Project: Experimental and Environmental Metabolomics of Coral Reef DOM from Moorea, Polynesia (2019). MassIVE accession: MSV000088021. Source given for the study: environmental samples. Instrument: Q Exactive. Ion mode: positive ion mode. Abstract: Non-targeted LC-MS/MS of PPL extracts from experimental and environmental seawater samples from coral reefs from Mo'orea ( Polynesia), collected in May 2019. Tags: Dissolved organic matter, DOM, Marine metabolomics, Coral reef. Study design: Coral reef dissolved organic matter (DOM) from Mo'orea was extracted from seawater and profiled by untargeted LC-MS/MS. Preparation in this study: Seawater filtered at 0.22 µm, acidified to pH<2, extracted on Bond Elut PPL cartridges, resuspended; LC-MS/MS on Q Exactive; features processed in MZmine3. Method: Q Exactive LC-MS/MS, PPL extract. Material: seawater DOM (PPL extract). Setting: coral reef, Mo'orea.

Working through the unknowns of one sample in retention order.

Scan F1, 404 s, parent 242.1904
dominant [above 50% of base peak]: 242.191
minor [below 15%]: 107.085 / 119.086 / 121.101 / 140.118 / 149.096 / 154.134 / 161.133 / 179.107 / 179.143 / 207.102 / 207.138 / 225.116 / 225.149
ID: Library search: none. Formula: undetermined. Small ions: 161.133 C12H17+, 121.101 C9H13+, 119.086 C9H11+, 107.085 C8H11+.

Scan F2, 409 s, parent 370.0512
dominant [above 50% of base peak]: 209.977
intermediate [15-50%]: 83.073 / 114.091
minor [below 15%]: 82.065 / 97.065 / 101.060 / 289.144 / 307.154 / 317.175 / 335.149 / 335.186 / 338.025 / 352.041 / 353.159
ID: Reads as metal adduct ion. Confidence 0.50.

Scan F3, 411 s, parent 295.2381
dominant [above 50% of base peak]: 168.175 [C11H22N+] / 295.238 [C17H31N2O2+ precursor]
intermediate [15-50%]: 100.112 [C6H14N+]
minor [below 15%]: 107.086 [C8H11+] / 109.065 [C7H9O+] / 131.086 [C10H11+] / 149.096 [C10H13O+] / 209.117 / 217.122 / 227.176 [C12H23N2O2+ loss of C5H8] / 231.138 / 249.148 / 259.133 / 277.144
ID: Composition C17H31N2O2+; not identified further. A better scan would help confirm this. Confidence 0.96.

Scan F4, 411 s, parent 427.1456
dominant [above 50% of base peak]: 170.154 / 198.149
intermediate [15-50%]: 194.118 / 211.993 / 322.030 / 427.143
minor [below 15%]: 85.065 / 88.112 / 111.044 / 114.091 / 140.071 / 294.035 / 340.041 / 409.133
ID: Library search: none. Formula candidates: C20H28ClN2O4S+ (88% of fragment height). Small ions: 170.154 C10H20NO+, 140.071 C7H10NO2+, 114.091 C6H12NO+, 111.044 C6H7O2+, 88.112 C5H14N+, 85.065 C5H9O+.

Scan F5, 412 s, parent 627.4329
dominant [above 50% of base peak]: 114.091 [C6H12NO+] / 129.091 [C7H13O2+] / 210.149 [C12H20NO2+] / 224.128 [C12H18NO3+] / 372.286 [C19H38N3O4+] / 627.433 [C32H59N4O8+ precursor]
intermediate [15-50%]: 96.081 [C6H10N+] / 100.112 [C6H14N+] / 182.154 [C11H20NO+] / 206.118 [C12H16NO2+] / 228.160 [C12H22NO3+] / 256.155 [C13H22NO4+] / 355.259 [C19H35N2O4+] / 482.323 [C25H44N3O6+]
ID: [M+H]+ of C32H58N4O8; a weak lead is COC(=O)CCCCCNC(=O)CCCCCNC(=O)CCCCCNC(=O)CCCCCNC(=O)CCCCC(=O)OC or something close to it. Likely class: Fatty Acyls. Confidence 0.52.
Possible structures for C32H58N4O8 [M+H]+ (probability): COC(=O)CCCCCNC(=O)CCCCC(=O)NCCCCCCNC(=O)CCCCC(=O)NCCCCCC(=O)OC (in silico): 9%; COC(=O)CCCCCNC(=O)CCCCCNC(=O)CCCCCNC(=O)CCCCCNC(=O)CCCCC(=O)OC: 5%; not listed: 86%

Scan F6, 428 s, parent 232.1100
dominant [above 50% of base peak]: 204.115 [C10H19ClNO+ loss of CO]
intermediate [15-50%]: 232.112 [C11H19ClNO2+ precursor]
minor [below 15%]: 85.065 [C5H9O+] / 95.086 [C7H11+] / 105.047 [C5H10Cl+] / 109.101 [C8H13+] / 122.073 [C5H13ClN+] / 137.096 [C9H13O+ loss of C2H6ClNO] / 155.107 [C9H15O2+ loss of C2H4ClN] / 165.091 / 172.992 / 186.105 [C10H17ClN+ loss of CH2O2] / 215.128
ID: Best ion formula, uncertain: C11H19ClNO2+. Confidence 0.79.

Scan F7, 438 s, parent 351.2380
dominant [above 50% of base peak]: 101.060 [C5H9O2+]
minor [below 15%]: 81.070 [C6H9+] / 107.086 [C8H11+] / 109.101 [C8H13+] / 119.086 [C9H11+] / 121.101 [C9H13+] / 123.117 [C9H15+] / 145.101 [C11H13+] / 210.925 / 287.165 / 305.175 / 315.160 / 333.035 / 333.170
ID: Best ion formula, uncertain: C17H35O7+. This ion alone may not settle the call. Confidence 0.66.

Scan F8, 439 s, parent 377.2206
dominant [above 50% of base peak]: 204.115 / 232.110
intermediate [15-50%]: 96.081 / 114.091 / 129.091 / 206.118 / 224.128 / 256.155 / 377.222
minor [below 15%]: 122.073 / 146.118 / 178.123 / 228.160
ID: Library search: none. Formula: undetermined. Small ions: 146.118 C7H16NO2+, 129.091 C7H13O2+, 114.091 C6H12NO+, 96.081 C6H10N+.

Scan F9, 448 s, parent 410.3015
dominant [above 50% of base peak]: 170.154 [C10H20NO+] / 196.133 [C11H18NO2+] / 198.149 [C11H20NO2+] / 410.303 [C22H40N3O4+ precursor]
intermediate [15-50%]: 114.055 [C5H8NO2+] / 213.160 [C11H21N2O2+] / 323.197 [C17H27N2O4+ loss of C5H13N] / 375.182 / 393.193
minor [below 15%]: 88.112 [C5H14N+] / 126.055 [C6H8NO2+] / 329.176 / 347.187 / 357.171
ID: Ion C22H40N3O4+, likely [M+H]+ of C22H39N3O4; structure open. Confidence 0.85.

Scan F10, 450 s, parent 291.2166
dominant [above 50% of base peak]: 115.075 [C6H11O2+] / 157.122 [C9H17O2+]
intermediate [15-50%]: 81.070 [C6H9+] / 97.065 [C6H9O+] / 99.044 [C5H7O2+] / 99.081 [C6H11O+] / 117.091 [C6H13O2+] / 273.185
minor [below 15%]: 101.060 [C5H9O2+] / 105.070 [C8H9+] / 171.117 / 218.118 / 245.154 / 273.149
ID: Ion C15H31O5+, likely [M+H]+ of C15H30O5; structure open. Confidence 0.85.

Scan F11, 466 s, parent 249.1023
dominant [above 50% of base peak]: 95.049 [C6H7O+] / 232.076 [C16H10NO+ loss of NH3] / 249.103 [C16H13N2O+ precursor]
intermediate [15-50%]: 105.034 [C7H5O+] / 182.097 [C13H12N+ loss of C3HNO] / 207.081 [C15H11O+ loss of CH2N2]
minor [below 15%]: 111.081 / 179.086 [C14H11+ loss of C2H2N2O] / 189.091 / 189.128 / 203.143 / 204.081 [C15H10N+ loss of CH3NO] / 207.138 / 231.138
ID: [M+H]+ of C16H12N2O; a weak lead is 2-cyano-3,3-diphenylprop-2-enamide, N#CC(C(N)=O)=C(c1ccccc1)c1ccccc1 or something close to it. Confidence 0.51.
Possible structures for C16H12N2O [M+H]+ (probability): 2-cyano-3,3-diphenylprop-2-enamide, N#CC(C(N)=O)=C(c1ccccc1)c1ccccc1: 27%; not listed: 73%

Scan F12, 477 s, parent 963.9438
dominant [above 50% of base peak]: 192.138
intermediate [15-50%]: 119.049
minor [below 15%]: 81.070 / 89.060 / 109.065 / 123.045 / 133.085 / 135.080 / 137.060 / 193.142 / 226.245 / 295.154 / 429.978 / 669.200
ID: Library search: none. Formula: undetermined. Small ions: 135.080 C9H11O+, 123.045 C7H7O2+, 109.065 C7H9O+, 89.060 C4H9O2+, 81.070 C6H9+.

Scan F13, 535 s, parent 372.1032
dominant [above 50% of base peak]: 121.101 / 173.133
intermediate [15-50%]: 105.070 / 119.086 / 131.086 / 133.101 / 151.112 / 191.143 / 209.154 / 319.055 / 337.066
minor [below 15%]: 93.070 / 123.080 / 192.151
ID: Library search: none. Formula candidates: C17H23ClNO4S+ (100% of fragment height). Precursor loses H2O + NH3 to 337.066. Small ions: 151.112 C10H15O+, 133.101 C10H13+, 131.086 C10H11+, 123.080 C8H11O+, 121.101 C9H13+, 119.086 C9H11+, 105.070 C8H9+, 93.070 C7H9+.

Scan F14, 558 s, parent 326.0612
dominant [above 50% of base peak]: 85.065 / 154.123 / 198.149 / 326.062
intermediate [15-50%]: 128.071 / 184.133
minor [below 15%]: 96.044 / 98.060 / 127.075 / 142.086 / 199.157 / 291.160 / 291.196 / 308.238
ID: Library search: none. Formula: undetermined. Small ions: 128.071 C6H10NO2+, 98.060 C5H8NO+, 96.044 C5H6NO+, 85.065 C5H9O+.

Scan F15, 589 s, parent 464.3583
dominant [above 50% of base peak]: 135.117 [C10H15+]
intermediate [15-50%]: 89.060 / 95.086 [C7H11+] / 107.086 [C8H11+] / 121.101 [C9H13+] / 133.086 / 151.097 [C6H15O4+] / 191.179 [C14H23+] / 195.123 [C8H19O5+] / 239.149 [C10H23O6+]
minor [below 15%]: 83.086 [C6H11+] / 93.070 [C7H9+] / 109.101 [C8H13+] / 149.133 [C11H17+]
ID: Ion C24H50NO7+, likely [M+NH4]+ of C24H46O7; structure open. A better scan would help confirm this. Confidence 0.80.

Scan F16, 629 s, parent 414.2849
dominant [above 50% of base peak]: 87.044 [C4H7O2+] / 103.039 [C4H7O3+] / 221.117 [C13H17O3+] / 285.133 [C14H21O6+]
intermediate [15-50%]: 121.065 [C8H9O+] / 133.065 [C9H9O+] / 135.080 [C9H11O+] / 153.091 [C9H13O2+] / 161.096 [C11H13O+] / 165.091 [C10H13O2+] / 239.128 [C13H19O4+]
minor [below 15%]: 149.096 [C10H13O+] / 159.081 [C11H11O+] / 179.107 [C11H15O2+]
ID: Ion C22H40NO6+, likely [M+NH4]+ of C22H36O6; structure open. Confidence 0.87.
Possible structures for C22H36O6 [M+NH4]+ (probability): CC(C)(C)CC(C)(C)c1ccc(OCCOCCOCCOCC(=O)O)cc1 (in silico): 11%; 2-[2-[2-[2-(4-octylphenoxy)ethoxy]ethoxy]ethoxy]acetic acid, CCCCCCCCc1ccc(OCCOCCOCCOCC(=O)O)cc1: 8%; CCCCCC(C)(C)c1ccc(OCCOCCOCCOCC(=O)O)cc1: 5%; not listed: 76%

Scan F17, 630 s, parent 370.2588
dominant [above 50% of base peak]: 149.096 [C10H13O+] / 177.091 [C11H13O2+] / 241.107 [C12H17O5+]
intermediate [15-50%]: 103.039 [C4H7O3+] / 133.065 [C9H9O+] / 135.080 [C9H11O+] / 223.097
minor [below 15%]: 87.044 [C4H7O2+] / 105.070 [C8H9+] / 121.065 [C8H9O+] / 121.101 [C9H13+] / 139.075 [C8H11O2+] / 149.060 [C9H9O2+] / 195.102 [C11H15O3+]
ID: Ion C20H36NO5+, likely [M+NH4]+ of C20H32O5; structure open. Confidence 0.85.
Possible structures for C20H32O5 [M+NH4]+ (probability): CC(C)(C)CC(C)(C)c1ccc(OCCOCCOCC(=O)O)cc1 (in silico): 13%; CCCCCC(C)(C)c1ccc(OCCOCCOCC(=O)O)cc1: 10%; 2-[2-[2-(4-octylphenoxy)ethoxy]ethoxy]acetic acid, CCCCCCCCc1ccc(OCCOCCOCC(=O)O)cc1: 3%; not listed: 74%

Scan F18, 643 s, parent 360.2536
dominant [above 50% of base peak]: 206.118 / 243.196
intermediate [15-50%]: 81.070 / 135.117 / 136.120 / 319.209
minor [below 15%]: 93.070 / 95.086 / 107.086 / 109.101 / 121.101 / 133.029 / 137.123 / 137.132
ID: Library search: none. Formula candidates: C22H34NO3+ (74% of fragment height). Top candidate: [M+H]+ of C22H33NO3. Assuming C22H34NO3+: peaks explained: 243.196 C14H27O3+, 206.118 C12H16NO2+, 137.132 C10H17+, 135.117 C10H15+, 133.029 C8H5O2+, 121.101 C9H13+, 109.101 C8H13+, 107.086 C8H11+, 95.086 C7H11+, 93.070 C7H9+, 81.070 C6H9+.

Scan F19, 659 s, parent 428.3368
dominant [above 50% of base peak]: 117.055 [C5H9O3+]
intermediate [15-50%]: 121.065 [C8H9O+] / 165.091 [C10H13O2+] / 299.149
minor [below 15%]: 87.044 [C4H7O2+] / 89.060 / 93.070 [C7H9+] / 135.081 [C9H11O+] / 233.190 [C16H25O+] / 271.154 [C14H23O5+] / 277.216
ID: Ion C24H46NO5+, likely [M+NH4]+ of C24H42O5; structure open. A better scan would help confirm this. Confidence 0.87.

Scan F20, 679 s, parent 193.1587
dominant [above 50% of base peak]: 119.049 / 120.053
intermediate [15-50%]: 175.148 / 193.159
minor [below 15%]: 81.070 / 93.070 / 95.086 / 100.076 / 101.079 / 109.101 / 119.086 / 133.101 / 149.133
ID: Composition C13H21O+; not identified further. May be an in-source fragment.

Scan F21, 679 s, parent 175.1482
dominant [above 50% of base peak]: 175.148 [C13H19+ precursor]
intermediate [15-50%]: 93.045 / 105.070 [C8H9+ loss of C5H10] / 119.086 [C9H11+ loss of C4H8] / 133.101 [C10H13+ loss of C3H6] / 134.072 / 135.079 / 147.117 [C11H15+ loss of C2H4]
minor [below 15%]: 81.070 [C6H9+ loss of C7H10] / 91.054 [C7H7+ loss of C6H12] / 93.070 [C7H9+ loss of C6H10] / 95.086 [C7H11+ loss of C6H8] / 107.061 / 148.087
ID: Composition C13H19+; not identified further. This ion alone may not settle the call. Confidence 0.98.

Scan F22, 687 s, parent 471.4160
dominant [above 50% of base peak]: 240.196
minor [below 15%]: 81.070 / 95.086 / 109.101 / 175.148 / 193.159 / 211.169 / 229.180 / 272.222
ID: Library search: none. Formula candidates: C27H55N2O4+ (100% of fragment height). Top candidate: [M+H]+ of C27H54N2O4. Assuming C27H55N2O4+: assigned ions: 272.222 C15H30NO3+, 240.196 C14H26NO2+, 229.180 C13H25O3+, 211.169 C13H23O2+, 193.159 C13H21O+, 175.148 C13H19+, 109.101 C8H13+, 95.086 C7H11+, 81.070 C6H9+.

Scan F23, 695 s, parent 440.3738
dominant [above 50% of base peak]: 161.133 [C12H17+] / 201.164 [C15H21+] / 219.175 [C15H23O+] / 237.185 [C15H25O2+]
intermediate [15-50%]: 81.070 [C6H9+] / 95.086 [C7H11+] / 137.133 [C10H17+] / 145.101 [C11H13+] / 159.117 [C12H15+] / 255.196 [C15H27O3+] / 391.322 [C25H43O3+ loss of CH7NO]
minor [below 15%]: 105.070 [C8H9+] / 121.101 [C9H13+] / 173.133 [C13H17+]
ID: Ion C26H50NO4+, likely [M+NH4]+ of C26H46O4; structure open. Confidence 0.88.

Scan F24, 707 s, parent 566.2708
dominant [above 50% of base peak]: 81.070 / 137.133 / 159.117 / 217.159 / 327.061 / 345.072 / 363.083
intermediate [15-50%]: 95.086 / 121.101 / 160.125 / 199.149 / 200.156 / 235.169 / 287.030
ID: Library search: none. Formula candidates: C27H40N3O10+ (87% of fragment height). Small ions: 159.117 C12H15+, 137.133 C10H17+, 121.101 C9H13+, 95.086 C7H11+, 81.070 C6H9+.

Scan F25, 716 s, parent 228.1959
dominant [above 50% of base peak]: 95.086 [C7H11+] / 100.112 [C6H14N+] / 101.115 / 109.101 [C8H13+] / 175.148 [C13H19+ loss of 2 H2O + NH3] / 210.168
intermediate [15-50%]: 81.070 [C6H9+] / 83.086 [C6H11+] / 97.101 [C7H13+] / 119.086 [C9H11+] / 133.101 [C10H13+ loss of C3H13NO2] / 193.159 [C13H21O+ loss of H2O + NH3]
minor [below 15%]: 123.117 [C9H15+] / 163.965
ID: Ion C13H26NO2+, likely [M+H]+ of C13H25NO2; structure open. Confidence 0.88.

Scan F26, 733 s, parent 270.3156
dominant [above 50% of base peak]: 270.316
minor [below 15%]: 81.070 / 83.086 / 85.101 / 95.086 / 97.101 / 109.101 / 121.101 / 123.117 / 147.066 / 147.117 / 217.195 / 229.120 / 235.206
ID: Composition C18H40N+; not identified further.

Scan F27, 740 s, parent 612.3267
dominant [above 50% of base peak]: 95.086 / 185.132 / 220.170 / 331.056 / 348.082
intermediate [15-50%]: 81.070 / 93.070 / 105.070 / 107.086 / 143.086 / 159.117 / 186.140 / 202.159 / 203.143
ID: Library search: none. Formula: undetermined. Small ions: 159.117 C12H15+, 143.086 C11H11+, 107.086 C8H11+, 105.070 C8H9+, 95.086 C7H11+, 93.070 C7H9+, 81.070 C6H9+.

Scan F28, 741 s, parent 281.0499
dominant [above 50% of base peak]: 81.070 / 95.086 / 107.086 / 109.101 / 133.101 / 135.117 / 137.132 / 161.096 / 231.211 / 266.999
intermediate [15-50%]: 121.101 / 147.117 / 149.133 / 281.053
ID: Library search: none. Formula: undetermined. Small ions: 107.086 C8H11+, 81.070 C6H9+.

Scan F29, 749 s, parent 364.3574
dominant [above 50% of base peak]: 100.112 [C6H14N+]
intermediate [15-50%]: 82.065 [C5H8N+] / 364.357 [C24H46NO+ precursor]
minor [below 15%]: 83.049 [C5H7O+] / 89.060 / 100.076 [C5H10NO+] / 151.097
ID: Ion C24H46NO+, likely [M+H]+ of C24H45NO; structure open. Confidence 0.71.
